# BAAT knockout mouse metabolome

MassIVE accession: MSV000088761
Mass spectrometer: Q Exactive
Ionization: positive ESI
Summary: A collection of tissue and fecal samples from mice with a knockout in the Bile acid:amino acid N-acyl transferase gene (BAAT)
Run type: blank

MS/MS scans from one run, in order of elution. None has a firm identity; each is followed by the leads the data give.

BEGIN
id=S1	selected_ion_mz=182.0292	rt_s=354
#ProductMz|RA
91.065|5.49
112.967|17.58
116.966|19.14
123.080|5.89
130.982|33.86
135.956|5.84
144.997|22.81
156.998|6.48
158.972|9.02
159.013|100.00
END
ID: Likely inorganic or metal-containing ion.

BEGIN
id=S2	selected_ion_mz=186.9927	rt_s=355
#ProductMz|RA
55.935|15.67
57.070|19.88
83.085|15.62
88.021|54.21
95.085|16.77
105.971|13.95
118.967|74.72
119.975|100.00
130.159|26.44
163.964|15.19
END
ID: Likely inorganic or metal-containing ion.

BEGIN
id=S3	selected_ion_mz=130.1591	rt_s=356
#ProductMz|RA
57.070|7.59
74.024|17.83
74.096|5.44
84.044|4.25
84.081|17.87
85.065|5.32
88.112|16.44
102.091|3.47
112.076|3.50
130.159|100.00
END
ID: Ion formula C8H20N+; adduct and structure open. Possibly formed in the source.
